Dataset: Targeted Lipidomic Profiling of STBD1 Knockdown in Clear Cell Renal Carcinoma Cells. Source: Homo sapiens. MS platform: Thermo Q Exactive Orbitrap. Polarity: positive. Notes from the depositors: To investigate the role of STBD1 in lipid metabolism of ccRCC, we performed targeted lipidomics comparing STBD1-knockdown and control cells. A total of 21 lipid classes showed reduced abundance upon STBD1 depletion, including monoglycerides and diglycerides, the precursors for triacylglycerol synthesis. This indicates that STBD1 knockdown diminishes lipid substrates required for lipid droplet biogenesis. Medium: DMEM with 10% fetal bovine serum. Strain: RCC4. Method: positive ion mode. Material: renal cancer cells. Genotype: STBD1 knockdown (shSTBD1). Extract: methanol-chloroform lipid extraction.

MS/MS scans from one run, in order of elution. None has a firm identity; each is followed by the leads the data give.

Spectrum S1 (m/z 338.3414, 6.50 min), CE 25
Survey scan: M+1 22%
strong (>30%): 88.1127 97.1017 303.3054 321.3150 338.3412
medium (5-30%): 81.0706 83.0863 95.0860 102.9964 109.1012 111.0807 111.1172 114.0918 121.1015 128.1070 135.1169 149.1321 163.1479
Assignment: Neutral losses: H2O + NH3 to 303.3054. Formula candidates: C22H44NO+ (score 0.94, explains 69%). The first would be C22H43NO as [M+H]+. Under C22H44NO+: fragments: 303.3054 C22H39+, 163.1479 C12H19+, 135.1169 C10H15+, 128.1070 C7H14NO+, 121.1015 C9H13+, 114.0918 C6H12NO+, 111.1172 C8H15+, 111.0807 C7H11O+, 109.1012 C8H13+, 97.1017 C7H13+, 95.0860 C7H11+, 88.1127 C5H14N+, 83.0863 C6H11+, 81.0706 C6H9+. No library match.

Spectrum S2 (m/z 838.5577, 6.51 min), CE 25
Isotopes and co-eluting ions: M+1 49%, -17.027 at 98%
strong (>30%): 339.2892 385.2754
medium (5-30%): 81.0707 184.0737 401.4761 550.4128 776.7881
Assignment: Composition C46H81NO10P+; not identified further.

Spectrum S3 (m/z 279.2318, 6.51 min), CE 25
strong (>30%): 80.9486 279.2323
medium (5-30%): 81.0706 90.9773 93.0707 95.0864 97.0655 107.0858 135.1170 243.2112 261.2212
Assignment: Composition C18H31O2+; not identified further. The spectrum may be mixed.
Peaks: 81.0706: C6H9+; 93.0707: C7H9+; 95.0864: C7H11+; 97.0655: C6H9O+; 107.0858: C8H11+; 135.1170: C10H15+; 243.2112: C18H27+; 279.2323: C18H31O2+ precursor

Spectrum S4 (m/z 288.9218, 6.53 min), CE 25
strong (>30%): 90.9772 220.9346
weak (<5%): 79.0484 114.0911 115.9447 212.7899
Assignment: Reads as inorganic or metal-containing ion.

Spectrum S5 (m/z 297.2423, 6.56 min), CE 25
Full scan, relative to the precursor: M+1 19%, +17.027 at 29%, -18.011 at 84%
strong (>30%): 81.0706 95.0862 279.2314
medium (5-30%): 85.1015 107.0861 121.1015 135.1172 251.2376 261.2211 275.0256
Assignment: Composition C18H33O3+; not identified further.
Peaks: 81.0706: C6H9+; 85.1015: C6H13+; 95.0862: C7H11+; 107.0861: C8H11+; 121.1015: C9H13+; 135.1172: C10H15+; 251.2376: C17H31O+

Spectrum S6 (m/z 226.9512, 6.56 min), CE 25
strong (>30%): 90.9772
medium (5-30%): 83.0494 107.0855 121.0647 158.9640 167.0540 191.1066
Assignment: Likely salt cluster ion: C3HO4F3Na3+.

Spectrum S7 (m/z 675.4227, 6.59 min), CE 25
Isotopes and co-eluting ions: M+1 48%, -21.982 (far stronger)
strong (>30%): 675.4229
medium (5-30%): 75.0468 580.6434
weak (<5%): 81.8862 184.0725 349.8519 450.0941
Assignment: Best ion formula, uncertain: C40H60NaO7+. Another ion of the same compound would help confirm this.

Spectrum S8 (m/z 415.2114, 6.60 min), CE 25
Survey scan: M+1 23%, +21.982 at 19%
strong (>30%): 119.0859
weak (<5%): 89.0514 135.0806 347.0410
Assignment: Best ion formula, uncertain: C24H31O6+.
Peaks: 119.0859: C9H11+
Chance of each structure: 14% Dimethyldibenzylidene sorbitol, Cc1ccc(C2OC3COC(c4ccc(C)c(C)c4)OC3C(C(O)CO)O2)cc1C as [M+H]+; 4% Schizandrin, COc1cc2c(c(OC)c1OC)-c1c(cc(OC)c(OC)c1OC)CC(C)(O)C(C)C2 as [M+H-H2O]+; 4% CCc1ccc(C2OC3COC(c4ccc(CC)cc4)OC3C(C(O)CO)O2)cc1 as [M+H]+; 78% none of these

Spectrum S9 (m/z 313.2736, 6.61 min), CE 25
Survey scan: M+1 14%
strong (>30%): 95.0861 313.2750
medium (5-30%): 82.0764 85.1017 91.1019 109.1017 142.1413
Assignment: Composition C19H37O3+; not identified further.
Peaks: 85.1017: C6H13+; 95.0861: C7H11+; 109.1017: C8H13+; 313.2750: C19H37O3+ precursor

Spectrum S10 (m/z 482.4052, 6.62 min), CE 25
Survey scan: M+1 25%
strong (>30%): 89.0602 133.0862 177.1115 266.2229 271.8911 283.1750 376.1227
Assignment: Composition C25H56NO7+; not identified further. A better scan would help confirm this.

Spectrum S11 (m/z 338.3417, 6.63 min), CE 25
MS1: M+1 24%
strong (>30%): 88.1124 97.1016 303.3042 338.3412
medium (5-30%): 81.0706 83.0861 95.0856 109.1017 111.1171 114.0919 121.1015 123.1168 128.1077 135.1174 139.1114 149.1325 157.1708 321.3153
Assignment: Low-mass fragments fit 135.1174 C10H15+, 128.1077 C7H14NO+, 121.1015 C9H13+, 114.0919 C6H12NO+, 111.1171 C8H15+, 109.1017 C8H13+, 97.1016 C7H13+, 95.0856 C7H11+, 88.1124 C5H14N+, 83.0861 C6H11+, 81.0706 C6H9+. No confident formula. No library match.

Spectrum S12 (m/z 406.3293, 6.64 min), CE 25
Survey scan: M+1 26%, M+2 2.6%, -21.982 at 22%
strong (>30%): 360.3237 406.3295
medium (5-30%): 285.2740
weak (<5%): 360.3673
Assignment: Composition C23H45NNaO3+; not identified further.

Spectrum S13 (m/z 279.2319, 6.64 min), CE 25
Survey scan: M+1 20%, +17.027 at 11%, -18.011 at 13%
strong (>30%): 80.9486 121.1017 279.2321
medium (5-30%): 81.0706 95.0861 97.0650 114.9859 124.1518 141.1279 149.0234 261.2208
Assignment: Composition C18H31O2+; not identified further. A better scan would help confirm this.

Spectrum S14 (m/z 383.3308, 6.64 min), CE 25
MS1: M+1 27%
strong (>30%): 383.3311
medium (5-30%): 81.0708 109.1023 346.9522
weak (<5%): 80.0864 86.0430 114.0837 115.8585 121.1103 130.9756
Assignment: Best ion formula, uncertain: C27H43O+.

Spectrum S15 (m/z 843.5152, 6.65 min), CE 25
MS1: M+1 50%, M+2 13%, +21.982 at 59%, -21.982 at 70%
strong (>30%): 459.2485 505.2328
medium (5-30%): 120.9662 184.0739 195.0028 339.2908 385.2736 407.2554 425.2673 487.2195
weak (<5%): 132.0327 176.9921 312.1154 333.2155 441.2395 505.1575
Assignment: Best ion formula, uncertain: C46H77NaO10P+.

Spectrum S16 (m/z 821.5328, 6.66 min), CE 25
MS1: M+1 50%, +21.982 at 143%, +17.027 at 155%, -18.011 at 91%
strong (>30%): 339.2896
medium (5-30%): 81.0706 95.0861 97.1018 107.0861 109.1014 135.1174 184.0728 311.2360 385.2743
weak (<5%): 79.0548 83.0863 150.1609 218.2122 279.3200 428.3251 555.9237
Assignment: Best ion formula, uncertain: C46H78O10P+.

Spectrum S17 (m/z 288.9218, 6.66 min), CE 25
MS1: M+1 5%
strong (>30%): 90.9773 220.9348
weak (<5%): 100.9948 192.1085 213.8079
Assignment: Reads as inorganic or metal-containing ion.

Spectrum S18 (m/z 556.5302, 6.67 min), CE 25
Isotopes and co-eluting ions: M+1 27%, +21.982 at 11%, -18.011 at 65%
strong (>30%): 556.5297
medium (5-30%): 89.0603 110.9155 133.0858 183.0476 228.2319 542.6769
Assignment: Composition C34H70NO4+; not identified further. A better scan would help confirm this.

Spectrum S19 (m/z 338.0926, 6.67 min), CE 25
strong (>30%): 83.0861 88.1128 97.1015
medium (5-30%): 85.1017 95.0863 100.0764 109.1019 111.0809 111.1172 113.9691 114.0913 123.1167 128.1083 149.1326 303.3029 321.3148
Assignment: Low-mass fragments fit 111.1172 C8H15+, 111.0809 C7H11O+, 109.1019 C8H13+, 100.0764 C5H10NO+, 97.1015 C7H13+, 95.0863 C7H11+, 88.1128 C5H14N+, 85.1017 C6H13+, 83.0861 C6H11+. No confident formula. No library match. The spectrum may be mixed.

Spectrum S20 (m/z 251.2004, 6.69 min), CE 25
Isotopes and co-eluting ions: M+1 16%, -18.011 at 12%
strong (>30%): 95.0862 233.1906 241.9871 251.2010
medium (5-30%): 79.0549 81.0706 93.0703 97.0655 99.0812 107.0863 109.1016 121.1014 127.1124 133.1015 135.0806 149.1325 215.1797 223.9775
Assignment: Composition C16H27O2+; not identified further.
Peaks: 79.0549: C6H7+; 81.0706: C6H9+; 93.0703: C7H9+; 95.0862: C7H11+; 97.0655: C6H9O+; 99.0812: C6H11O+; 107.0863: C8H11+; 109.1016: C8H13+; 121.1014: C9H13+; 127.1124: C8H15O+; 133.1015: C10H13+; 135.0806: C9H11O+; 149.1325: C11H17+; 215.1797: C16H23+; 233.1906: C16H25O+; 251.2010: C16H27O2+ precursor

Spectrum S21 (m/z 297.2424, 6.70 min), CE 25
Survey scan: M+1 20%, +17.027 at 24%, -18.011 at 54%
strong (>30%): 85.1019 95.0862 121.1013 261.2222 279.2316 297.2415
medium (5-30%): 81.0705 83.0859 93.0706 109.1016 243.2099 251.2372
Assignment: Composition C18H33O3+; not identified further.
Peaks: 81.0705: C6H9+; 83.0859: C6H11+; 85.1019: C6H13+; 93.0706: C7H9+; 95.0862: C7H11+; 109.1016: C8H13+; 121.1013: C9H13+; 261.2222: C18H29O+; 297.2415: C18H33O3+ precursor

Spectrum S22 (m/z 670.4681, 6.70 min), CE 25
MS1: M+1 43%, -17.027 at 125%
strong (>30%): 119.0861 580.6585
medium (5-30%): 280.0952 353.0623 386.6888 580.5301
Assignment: Best ion formula, uncertain: C40H64NO7+.
Peaks: 119.0861: C9H11+; 280.0952: C14H16O6+•

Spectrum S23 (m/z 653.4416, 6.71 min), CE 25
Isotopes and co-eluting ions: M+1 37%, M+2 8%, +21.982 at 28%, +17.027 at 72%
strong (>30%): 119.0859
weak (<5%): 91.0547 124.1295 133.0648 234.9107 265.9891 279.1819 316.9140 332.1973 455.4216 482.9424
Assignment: Best ion formula, uncertain: C40H61O7+. Another ion of the same compound would help confirm this.
Peaks: 119.0859: C9H11+

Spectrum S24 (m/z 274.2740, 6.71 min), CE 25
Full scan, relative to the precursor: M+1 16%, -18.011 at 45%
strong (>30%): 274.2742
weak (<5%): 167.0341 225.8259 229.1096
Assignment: Best ion formula, uncertain: C16H36NO2+.

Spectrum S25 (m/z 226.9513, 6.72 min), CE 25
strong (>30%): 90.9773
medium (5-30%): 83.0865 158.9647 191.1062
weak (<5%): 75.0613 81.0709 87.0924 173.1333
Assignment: Likely salt cluster ion: C3HO4F3Na3+.
